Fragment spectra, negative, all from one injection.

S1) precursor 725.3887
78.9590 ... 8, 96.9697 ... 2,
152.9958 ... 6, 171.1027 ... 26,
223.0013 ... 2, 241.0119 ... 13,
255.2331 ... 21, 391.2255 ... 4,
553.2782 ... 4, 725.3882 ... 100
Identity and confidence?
Tentatively the lipid PI 25:1;O (C34H63O14P, [M-H]-). Confidence 0.55.

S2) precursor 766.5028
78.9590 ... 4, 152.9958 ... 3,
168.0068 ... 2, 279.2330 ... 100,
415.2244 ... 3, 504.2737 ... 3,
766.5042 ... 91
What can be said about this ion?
Ion C42H73NO9P-, likely [M-H]- of C42H74NO9P; structure open. Likely class: Glycerophospholipids. Confidence 0.77.
Candidates for C42H74NO9P [M-H]-, with the chance of each: CCCCCC=CCC=CCCCCCCCC(=O)OCC(COP(=O)(O)OCCNC=O)OC(=O)CCCCCCCC=CCC=CCCCCC (in silico) (0.15); something else (0.85)

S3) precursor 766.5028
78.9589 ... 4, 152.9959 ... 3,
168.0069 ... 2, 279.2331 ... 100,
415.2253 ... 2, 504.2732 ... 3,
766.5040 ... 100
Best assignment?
Ion C42H73NO9P-, likely [M-H]- of C42H74NO9P; structure open. Likely class: Glycerophospholipids. Confidence 0.77.
Candidates for C42H74NO9P [M-H]-, with the chance of each: CCCCCC=CCC=CCCCCCCCC(=O)OCC(COP(=O)(O)OCCNC=O)OC(=O)CCCCCCCC=CCC=CCCCCC (in silico) (0.15); something else (0.85)

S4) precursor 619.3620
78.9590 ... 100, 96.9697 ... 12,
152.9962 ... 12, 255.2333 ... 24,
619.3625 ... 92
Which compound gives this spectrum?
Tentatively the lipid PA 28:2;O2 (C31H57O10P, [M-H]-). Confidence 0.67.

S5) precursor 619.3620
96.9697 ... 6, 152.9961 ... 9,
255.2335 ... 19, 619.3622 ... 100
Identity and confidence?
Tentatively the lipid PA 28:2;O2 (C31H57O10P, [M-H]-). Confidence 0.54.

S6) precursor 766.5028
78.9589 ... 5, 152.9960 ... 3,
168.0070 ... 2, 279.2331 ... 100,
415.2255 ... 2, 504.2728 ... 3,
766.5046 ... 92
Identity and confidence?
Ion C42H73NO9P-, likely [M-H]- of C42H74NO9P; structure open. Likely class: Glycerophospholipids. Confidence 0.77.
Candidates for C42H74NO9P [M-H]-, with the chance of each: CCCCCC=CCC=CCCCCCCCC(=O)OCC(COP(=O)(O)OCCNC=O)OC(=O)CCCCCCCC=CCC=CCCCCC (in silico) (0.15); something else (0.85)

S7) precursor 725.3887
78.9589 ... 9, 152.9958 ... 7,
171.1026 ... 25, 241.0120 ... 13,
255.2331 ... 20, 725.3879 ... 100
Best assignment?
Tentatively the lipid PI 25:1;O (C34H63O14P, [M-H]-). Confidence 0.55.

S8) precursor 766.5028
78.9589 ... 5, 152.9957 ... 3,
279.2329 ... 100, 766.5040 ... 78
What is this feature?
Tentatively the lipid PS O-36:5 (C42H74NO9P, [M-H]-). Confidence 0.54.

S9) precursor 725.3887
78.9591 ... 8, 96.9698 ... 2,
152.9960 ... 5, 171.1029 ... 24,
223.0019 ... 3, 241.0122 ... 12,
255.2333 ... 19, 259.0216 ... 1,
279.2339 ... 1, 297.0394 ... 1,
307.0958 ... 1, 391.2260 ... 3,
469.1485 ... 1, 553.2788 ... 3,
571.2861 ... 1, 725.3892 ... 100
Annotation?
Tentatively the lipid PI 25:1;O (C34H63O14P, [M-H]-). Confidence 0.55.

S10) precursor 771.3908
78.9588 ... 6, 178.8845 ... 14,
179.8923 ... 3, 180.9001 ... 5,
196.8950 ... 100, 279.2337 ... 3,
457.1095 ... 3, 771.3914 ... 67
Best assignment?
Best ion formula, uncertain: C35H64O16P-. Another ion of the same compound would help confirm this. Much of the strong signal is not assigned to this ion.

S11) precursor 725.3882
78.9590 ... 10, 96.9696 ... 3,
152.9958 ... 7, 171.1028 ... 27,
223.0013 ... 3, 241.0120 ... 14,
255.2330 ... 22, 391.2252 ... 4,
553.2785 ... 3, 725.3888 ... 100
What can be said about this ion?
Tentatively the lipid PI 25:1;O (C34H63O14P, [M-H]-). Confidence 0.55.

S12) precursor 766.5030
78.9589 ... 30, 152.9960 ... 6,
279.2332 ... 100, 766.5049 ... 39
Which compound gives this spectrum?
Tentatively the lipid PS O-36:5 (C42H74NO9P, [M-H]-). Confidence 0.54.

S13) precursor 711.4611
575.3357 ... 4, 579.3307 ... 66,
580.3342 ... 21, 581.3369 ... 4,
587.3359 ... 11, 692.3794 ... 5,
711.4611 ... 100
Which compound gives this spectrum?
Composition C39H68O9P-; not identified further. This scan alone may not settle the call.

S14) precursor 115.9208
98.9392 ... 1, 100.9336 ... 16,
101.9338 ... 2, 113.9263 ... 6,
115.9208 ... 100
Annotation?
Reads as inorganic or metal-containing ion. Confidence 0.80.

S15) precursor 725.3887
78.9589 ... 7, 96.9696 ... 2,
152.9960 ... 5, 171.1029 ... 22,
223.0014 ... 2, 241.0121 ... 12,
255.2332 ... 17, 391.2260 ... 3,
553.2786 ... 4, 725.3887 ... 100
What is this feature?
Tentatively the lipid PI 25:1;O (C34H63O14P, [M-H]-). Confidence 0.55.

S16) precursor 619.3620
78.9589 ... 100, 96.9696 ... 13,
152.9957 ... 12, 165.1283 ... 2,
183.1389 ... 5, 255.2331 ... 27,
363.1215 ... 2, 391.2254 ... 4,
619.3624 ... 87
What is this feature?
Tentatively the lipid PA 28:2;O2 (C31H57O10P, [M-H]-). Confidence 0.67.

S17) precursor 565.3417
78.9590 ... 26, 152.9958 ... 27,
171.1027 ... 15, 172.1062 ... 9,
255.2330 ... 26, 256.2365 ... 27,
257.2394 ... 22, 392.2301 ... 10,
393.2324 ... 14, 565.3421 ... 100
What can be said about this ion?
Tentatively the lipid PA 25:1;O (C28H53O9P, [M-H]-). What was isolated is the M+2 isotope of that ion. Confidence 0.55.

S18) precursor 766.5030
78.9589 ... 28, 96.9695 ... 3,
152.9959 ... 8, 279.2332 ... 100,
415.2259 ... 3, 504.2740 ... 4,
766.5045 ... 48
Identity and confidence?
Tentatively the lipid PS O-36:5 (C42H74NO9P, [M-H]-). Confidence 0.54.

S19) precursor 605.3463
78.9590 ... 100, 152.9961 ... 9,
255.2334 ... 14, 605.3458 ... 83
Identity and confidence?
Tentatively the lipid PA 27:2;O2 (C30H55O10P, [M-H]-). Confidence 0.64.
